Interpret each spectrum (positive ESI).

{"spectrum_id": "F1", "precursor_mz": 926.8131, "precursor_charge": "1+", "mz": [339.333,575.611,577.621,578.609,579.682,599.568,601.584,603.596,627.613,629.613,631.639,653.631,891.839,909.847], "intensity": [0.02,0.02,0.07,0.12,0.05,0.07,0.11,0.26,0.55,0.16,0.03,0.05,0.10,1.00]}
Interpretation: Tentative composition C59H108NO6+. A better scan would help confirm this. It comes off at 27.8 min.

{"spectrum_id": "F2", "precursor_mz": 874.7833, "precursor_charge": "1+", "mz": [263.188,313.237,339.353,551.508,573.603,575.539,577.526,579.516,601.543,603.554,839.756,857.788,858.461], "intensity": [0.01,0.01,0.01,0.02,0.04,0.65,0.72,0.02,1.00,0.05,0.09,0.52,0.01], "annotation": ["","","","","","C38H71O3+","","","C39H71NO3+•","C36H75O6+","","",""]}
Interpretation: Tentative composition C55H104NO6+. Confidence 0.82. It comes off at 27.8 min.

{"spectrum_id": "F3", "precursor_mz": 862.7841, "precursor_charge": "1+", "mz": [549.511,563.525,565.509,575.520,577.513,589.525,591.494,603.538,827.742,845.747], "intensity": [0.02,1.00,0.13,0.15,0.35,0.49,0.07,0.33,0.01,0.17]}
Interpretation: Tentative composition C54H104NO6+. Confidence 0.89. It comes off at 27.9 min.

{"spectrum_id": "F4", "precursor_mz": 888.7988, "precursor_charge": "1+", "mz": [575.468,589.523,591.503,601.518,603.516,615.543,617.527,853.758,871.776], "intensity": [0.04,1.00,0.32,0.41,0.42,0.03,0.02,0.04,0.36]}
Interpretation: Ion formula C56H106NO6+; adduct and structure open. A better scan would help confirm this. It comes off at 27.9 min.

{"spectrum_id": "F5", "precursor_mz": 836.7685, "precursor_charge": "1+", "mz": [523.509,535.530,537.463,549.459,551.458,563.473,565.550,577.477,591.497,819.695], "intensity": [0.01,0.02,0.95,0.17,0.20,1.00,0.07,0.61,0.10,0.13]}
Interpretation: Tentative composition C52H102NO6+. Much of the strong signal is not assigned to this ion. It comes off at 27.9 min.

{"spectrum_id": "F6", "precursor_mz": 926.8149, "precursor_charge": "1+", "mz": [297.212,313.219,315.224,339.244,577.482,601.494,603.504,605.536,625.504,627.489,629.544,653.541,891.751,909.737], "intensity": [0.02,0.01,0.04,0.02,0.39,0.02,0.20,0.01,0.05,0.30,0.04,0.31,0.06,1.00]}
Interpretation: Ion formula C59H108NO6+; adduct and structure open. A better scan would help confirm this. It comes off at 27.9 min.

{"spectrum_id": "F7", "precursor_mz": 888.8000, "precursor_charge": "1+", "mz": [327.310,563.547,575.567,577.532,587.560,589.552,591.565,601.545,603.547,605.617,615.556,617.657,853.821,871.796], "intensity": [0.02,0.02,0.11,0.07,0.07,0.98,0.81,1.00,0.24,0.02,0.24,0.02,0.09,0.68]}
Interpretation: Tentative composition C56H106NO6+. It comes off at 28.0 min.

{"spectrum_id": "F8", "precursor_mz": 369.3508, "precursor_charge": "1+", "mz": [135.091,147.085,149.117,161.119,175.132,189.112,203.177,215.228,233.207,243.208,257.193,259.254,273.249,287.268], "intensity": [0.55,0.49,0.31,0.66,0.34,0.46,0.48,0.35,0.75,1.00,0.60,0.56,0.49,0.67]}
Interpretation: Tentative composition C27H45+. A better scan would help confirm this. Much of the strong signal is not assigned to this ion. It comes off at 28.0 min.

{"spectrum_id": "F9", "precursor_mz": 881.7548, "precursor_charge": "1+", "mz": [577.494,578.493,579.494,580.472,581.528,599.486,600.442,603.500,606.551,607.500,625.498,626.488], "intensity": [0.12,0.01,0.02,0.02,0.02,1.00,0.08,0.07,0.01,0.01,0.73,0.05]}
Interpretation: Ion formula C57H101O6+; adduct and structure open. A better scan would help confirm this. It comes off at 28.1 min.

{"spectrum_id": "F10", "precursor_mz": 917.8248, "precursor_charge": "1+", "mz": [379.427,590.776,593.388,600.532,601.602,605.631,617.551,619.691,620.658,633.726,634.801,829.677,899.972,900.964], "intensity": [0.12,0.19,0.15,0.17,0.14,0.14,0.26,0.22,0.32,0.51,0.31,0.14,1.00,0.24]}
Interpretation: Tentative composition C57H109N2O6+. A better scan would help confirm this. It comes off at 28.1 min.

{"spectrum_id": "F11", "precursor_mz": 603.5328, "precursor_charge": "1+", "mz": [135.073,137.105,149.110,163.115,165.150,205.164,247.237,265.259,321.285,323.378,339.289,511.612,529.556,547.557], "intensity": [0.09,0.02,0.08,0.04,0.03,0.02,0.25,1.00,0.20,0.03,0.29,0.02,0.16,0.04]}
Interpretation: Ion formula C39H71O4+; adduct and structure open. Much of the strong signal is not assigned to this ion. It comes off at 28.1 min.

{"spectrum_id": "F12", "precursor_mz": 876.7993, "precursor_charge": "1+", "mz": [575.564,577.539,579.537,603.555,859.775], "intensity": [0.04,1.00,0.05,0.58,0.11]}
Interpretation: Ion formula C55H106NO6+; adduct and structure open. A better scan would help confirm this. It comes off at 28.2 min.

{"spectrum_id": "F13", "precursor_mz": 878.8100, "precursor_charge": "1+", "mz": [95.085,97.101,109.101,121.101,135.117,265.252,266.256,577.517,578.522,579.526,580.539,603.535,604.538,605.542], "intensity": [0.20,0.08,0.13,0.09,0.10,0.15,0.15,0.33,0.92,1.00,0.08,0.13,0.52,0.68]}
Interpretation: By mass alone: 135.117 C10H15+, 121.101 C9H13+, 109.101 C8H13+, 97.101 C7H13+, 95.085 C7H11+. It comes off at 28.2 min.

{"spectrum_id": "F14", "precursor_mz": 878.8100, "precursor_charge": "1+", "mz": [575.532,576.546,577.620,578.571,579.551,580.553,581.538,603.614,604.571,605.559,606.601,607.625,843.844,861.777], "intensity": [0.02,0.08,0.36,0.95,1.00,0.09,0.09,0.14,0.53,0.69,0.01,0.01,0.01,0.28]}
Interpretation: Tentative composition C55H106NO6+. The selected precursor is its M+2 isotope peak. It comes off at 28.2 min.

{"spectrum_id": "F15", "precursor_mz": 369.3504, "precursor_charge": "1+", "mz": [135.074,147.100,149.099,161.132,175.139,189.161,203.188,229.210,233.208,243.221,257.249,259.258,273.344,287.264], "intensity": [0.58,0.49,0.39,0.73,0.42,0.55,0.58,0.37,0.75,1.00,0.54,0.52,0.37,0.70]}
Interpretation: Tentative composition C27H45+. A better scan would help confirm this. Much of the strong signal is not assigned to this ion. It comes off at 28.2 min.

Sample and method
Species: Homo sapiens
MS platform: LTQ Velos ETD
Method: LC-MS/MS lipidomics, positive mode
Material: blood plasma
Clinical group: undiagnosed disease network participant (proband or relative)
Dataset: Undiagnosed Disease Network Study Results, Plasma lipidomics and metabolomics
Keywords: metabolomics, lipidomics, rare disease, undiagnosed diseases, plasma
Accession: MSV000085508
